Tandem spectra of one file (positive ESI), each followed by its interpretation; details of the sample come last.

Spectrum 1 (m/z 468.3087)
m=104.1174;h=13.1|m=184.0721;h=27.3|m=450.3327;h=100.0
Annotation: Composition C22H47NO7P+; not identified further. A better scan would help confirm this. Some main peaks are unassigned, so the spectrum may be mixed. RT 375 s.

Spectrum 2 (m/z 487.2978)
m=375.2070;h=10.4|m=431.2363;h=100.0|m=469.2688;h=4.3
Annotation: Ion C29H44O4P+, likely [M+H]+ of C29H43O4P; structure open. Class: Organic phosphoric acids and derivatives. A better scan would help confirm this. RT 375 s.
Peak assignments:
375.2070: C22H32O3P+
431.2363: C25H36O4P+ (loss of C4H8)
Ranked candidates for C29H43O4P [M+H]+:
43% CC(C)(C)c1cc2c(c(C(C)(C)C)c1)OP(=O)(O)Oc1c(cc(C(C)(C)C)cc1C(C)(C)C)C2
3% CC(C)(C)c1ccc2c(C(C)(C)C)c1Cc1c(C(C)(C)C)ccc(c1C(C)(C)C)OP(=O)(O)O2
3% COP1(=O)Oc2c(cc(C(C)(C)C)cc2C(C)(C)C)-c2cc(C(C)(C)C)cc(C(C)(C)C)c2O1
3% CC(C)(C)c1cc2c(c(C(C)(C)C)c1)Cc1c(cc(C(C)(C)C)cc1C(C)(C)C)OP(=O)(O)O2
48% something else

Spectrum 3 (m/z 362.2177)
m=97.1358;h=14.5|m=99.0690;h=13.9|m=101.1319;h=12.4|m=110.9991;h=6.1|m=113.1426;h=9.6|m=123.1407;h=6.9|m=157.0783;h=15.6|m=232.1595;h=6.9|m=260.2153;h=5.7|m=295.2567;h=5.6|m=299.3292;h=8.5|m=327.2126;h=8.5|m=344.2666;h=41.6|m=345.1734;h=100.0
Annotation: Composition C17H32NO7+; not identified further. A better scan would help confirm this. RT 381 s.

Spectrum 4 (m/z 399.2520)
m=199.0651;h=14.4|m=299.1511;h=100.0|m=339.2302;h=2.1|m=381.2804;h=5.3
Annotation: Composition C18H40O7P+; not identified further. A better scan would help confirm this. Some main peaks are unassigned, so the spectrum may be mixed. RT 387 s.

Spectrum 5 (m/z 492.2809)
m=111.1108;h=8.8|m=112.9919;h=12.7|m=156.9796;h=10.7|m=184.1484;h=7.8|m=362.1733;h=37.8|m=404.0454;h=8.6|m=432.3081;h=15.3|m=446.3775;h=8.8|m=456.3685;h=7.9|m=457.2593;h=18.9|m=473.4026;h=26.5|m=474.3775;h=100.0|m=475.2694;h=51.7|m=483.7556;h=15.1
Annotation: Tentative composition C23H42NO10+. A better scan would help confirm this. RT 388 s.

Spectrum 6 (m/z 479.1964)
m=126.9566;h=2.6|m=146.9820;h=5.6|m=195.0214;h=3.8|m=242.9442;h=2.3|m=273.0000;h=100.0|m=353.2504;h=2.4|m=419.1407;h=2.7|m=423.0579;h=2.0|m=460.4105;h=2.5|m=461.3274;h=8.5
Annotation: Tentative composition C21H37O8P2+. A better scan would help confirm this. Some main peaks are unassigned, so the spectrum may be mixed. RT 390 s.

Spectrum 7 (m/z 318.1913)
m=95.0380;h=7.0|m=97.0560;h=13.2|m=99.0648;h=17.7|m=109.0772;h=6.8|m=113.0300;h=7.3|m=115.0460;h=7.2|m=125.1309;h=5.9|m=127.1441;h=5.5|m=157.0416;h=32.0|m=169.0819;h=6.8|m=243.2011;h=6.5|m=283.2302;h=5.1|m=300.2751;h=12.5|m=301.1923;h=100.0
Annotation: Composition C15H28NO6+; not identified further. A better scan would help confirm this. Some main peaks are unassigned, so the spectrum may be mixed. RT 394 s.

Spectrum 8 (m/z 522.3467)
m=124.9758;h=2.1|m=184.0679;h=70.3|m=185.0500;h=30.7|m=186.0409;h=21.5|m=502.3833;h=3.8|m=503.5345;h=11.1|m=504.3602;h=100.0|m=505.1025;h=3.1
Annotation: Tentative composition C26H51NO7P+. The selected precursor is its M+2 isotope peak. RT 402 s.

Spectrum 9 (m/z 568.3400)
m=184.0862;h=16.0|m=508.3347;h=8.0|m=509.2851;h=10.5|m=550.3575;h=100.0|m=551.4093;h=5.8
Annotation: Composition C30H51NO7P+; not identified further. A better scan would help confirm this. Some main peaks are unassigned, so the spectrum may be mixed. RT 405 s.

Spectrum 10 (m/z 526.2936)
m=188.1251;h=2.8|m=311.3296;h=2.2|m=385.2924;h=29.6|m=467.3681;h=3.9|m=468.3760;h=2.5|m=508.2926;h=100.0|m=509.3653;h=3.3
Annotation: Tentative composition C30H36N7O2+. A better scan would help confirm this. RT 405 s.

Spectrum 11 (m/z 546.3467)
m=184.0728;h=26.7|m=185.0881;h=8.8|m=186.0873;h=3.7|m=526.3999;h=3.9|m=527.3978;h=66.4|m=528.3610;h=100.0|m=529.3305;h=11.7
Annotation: Tentative composition C28H51NO7P+. The selected precursor is its M+2 isotope peak. RT 407 s.

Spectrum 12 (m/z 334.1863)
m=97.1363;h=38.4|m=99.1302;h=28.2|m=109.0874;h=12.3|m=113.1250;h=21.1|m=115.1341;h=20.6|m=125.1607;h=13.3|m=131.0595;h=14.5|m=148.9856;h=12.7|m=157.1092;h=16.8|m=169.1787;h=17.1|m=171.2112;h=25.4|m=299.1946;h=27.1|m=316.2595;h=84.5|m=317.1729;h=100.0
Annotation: Composition C15H28NO7+; not identified further. A better scan would help confirm this. RT 411 s.

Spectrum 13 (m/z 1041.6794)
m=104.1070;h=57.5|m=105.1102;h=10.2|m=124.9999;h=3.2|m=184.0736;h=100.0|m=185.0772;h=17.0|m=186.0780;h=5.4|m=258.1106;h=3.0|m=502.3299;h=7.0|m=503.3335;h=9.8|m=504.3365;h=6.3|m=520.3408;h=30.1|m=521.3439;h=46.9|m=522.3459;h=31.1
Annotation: Tentative composition C52H101N2O14P2+. The selected precursor is its M+2 isotope peak. RT 414 s.

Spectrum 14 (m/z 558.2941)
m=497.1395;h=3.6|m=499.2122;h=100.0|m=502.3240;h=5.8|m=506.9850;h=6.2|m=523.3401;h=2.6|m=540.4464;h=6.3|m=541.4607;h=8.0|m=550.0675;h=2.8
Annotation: Tentative composition C26H50KNO7P+. Another ion of the same compound would help confirm this. RT 417 s.

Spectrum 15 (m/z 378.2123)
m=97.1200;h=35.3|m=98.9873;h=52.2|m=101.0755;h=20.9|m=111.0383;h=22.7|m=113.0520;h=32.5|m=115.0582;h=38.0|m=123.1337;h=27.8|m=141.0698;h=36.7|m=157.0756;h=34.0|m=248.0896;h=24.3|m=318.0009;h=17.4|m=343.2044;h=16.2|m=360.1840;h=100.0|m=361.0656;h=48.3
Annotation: Tentative composition C17H32NO8+. A better scan would help confirm this. RT 419 s.

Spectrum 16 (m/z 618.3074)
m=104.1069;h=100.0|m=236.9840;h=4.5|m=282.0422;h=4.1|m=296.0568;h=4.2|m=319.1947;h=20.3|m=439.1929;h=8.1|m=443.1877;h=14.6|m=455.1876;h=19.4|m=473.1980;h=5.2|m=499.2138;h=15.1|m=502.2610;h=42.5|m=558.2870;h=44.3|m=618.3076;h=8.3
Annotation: Formula candidates: C33H48NO8S+ 0.08. Mass differences fit C2H4O2 to 558.2870. By mass alone: 104.1069 C5H14NO+. Often a marker: 104.1069 (choline); isomers are possible. RT 420 s.

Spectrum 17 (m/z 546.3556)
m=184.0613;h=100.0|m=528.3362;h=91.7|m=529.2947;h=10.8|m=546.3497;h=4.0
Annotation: Tentative composition C28H53NO7P+. A better scan would help confirm this. Some main peaks are unassigned, so the spectrum may be mixed. RT 425 s.

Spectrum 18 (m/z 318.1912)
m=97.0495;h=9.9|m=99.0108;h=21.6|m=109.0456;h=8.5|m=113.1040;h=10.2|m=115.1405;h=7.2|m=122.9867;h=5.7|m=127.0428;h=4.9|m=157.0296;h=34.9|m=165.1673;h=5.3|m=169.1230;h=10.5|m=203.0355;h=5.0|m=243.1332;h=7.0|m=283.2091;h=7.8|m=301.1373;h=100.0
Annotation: Composition C15H28NO6+; not identified further. A better scan would help confirm this. Some main peaks are unassigned, so the spectrum may be mixed. RT 428 s.

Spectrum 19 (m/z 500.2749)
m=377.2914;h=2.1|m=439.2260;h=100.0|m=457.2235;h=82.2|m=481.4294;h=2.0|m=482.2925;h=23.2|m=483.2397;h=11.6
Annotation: Composition C23H44NNaO7P+; not identified further. A better scan would help confirm this. RT 429 s.

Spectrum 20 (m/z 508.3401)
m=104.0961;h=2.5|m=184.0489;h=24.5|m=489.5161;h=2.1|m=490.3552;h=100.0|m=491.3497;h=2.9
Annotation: Tentative composition C25H51NO7P+. A better scan would help confirm this. Some main peaks are unassigned, so the spectrum may be mixed. RT 431 s.

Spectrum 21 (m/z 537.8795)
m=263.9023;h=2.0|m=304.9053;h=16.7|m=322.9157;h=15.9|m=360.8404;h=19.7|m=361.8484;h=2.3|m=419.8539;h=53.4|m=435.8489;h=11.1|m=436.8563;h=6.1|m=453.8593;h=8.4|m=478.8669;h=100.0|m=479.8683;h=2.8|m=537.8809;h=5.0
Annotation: Likely inorganic or metal-containing ion. RT 432 s.

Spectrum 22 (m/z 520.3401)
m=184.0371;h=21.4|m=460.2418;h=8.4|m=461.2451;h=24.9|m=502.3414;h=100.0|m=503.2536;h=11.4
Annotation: Tentative composition C26H51NO7P+. A better scan would help confirm this. Some main peaks are unassigned, so the spectrum may be mixed. RT 435 s.

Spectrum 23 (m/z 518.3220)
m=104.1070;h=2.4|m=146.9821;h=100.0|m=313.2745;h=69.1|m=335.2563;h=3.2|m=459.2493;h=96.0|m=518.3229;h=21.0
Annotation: Tentatively the lipid LPC 16:0 (C24H50NO7P, [M+Na]+). RT 436 s.
Peak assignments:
146.9821: C2H5NaO4P+
313.2745: C19H37O3+
459.2493: C21H41NaO7P+ (loss of C3H9N)
518.3229: precursor

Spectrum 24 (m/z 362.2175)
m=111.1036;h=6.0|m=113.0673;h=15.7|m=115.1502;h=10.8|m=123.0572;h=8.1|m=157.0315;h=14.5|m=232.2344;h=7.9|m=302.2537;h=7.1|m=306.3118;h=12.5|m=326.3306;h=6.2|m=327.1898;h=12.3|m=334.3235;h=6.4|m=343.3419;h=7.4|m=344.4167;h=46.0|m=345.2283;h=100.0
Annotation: Tentative composition C17H32NO7+. A better scan would help confirm this. RT 438 s.

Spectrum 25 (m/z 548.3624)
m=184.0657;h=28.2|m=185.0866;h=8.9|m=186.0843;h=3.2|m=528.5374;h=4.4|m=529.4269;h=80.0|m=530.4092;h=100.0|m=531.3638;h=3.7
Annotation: Composition C28H53NO7P+; not identified further. The selected precursor is its M+2 isotope peak. RT 440 s.

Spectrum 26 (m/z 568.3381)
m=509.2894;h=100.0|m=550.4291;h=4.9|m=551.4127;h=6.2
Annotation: Ion C28H52NNaO7P+, likely [M+Na]+ of C28H52NO7P; structure open. Class: Glycerophospholipids. A better scan would help confirm this. RT 441 s.
Peak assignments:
509.2894: C25H45NNaO6P+•

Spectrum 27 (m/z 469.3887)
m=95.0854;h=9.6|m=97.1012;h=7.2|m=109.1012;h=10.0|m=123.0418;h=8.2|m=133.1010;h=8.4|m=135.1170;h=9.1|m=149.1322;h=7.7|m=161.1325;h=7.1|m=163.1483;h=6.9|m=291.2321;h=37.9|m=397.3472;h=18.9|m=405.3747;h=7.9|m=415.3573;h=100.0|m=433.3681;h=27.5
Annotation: Tentative composition C28H53O5+. RT 444 s.
Peak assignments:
95.0854: C7H11+
97.1012: C7H13+
109.1012: C8H13+
133.1010: C10H13+
135.1170: C10H15+
149.1322: C11H17+
161.1325: C12H17+
163.1483: C12H19+
397.3472: C28H45O+ (loss of H8O4)
405.3747: C27H49O2+ (loss of CH2O2 + H2O)
415.3573: C28H47O2+ (loss of 3 H2O)
433.3681: C28H49O3+ (loss of 2 H2O)

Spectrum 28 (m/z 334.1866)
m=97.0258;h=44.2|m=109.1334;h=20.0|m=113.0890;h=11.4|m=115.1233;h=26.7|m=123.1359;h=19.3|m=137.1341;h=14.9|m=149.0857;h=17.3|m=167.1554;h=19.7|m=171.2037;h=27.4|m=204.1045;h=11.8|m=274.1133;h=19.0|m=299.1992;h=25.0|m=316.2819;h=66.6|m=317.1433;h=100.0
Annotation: Tentative composition C15H28NO7+. A better scan would help confirm this. RT 447 s.

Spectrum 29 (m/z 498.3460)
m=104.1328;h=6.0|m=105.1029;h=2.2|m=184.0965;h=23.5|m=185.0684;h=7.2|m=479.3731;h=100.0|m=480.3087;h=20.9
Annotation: Composition C24H51NO7P+; not identified further. The selected precursor is its M+2 isotope peak. RT 452 s.

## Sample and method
Acquired on: LTQ Velos ETD
Method: LC-MS/MS lipidomics positive mode
Run type: pooled QC
Data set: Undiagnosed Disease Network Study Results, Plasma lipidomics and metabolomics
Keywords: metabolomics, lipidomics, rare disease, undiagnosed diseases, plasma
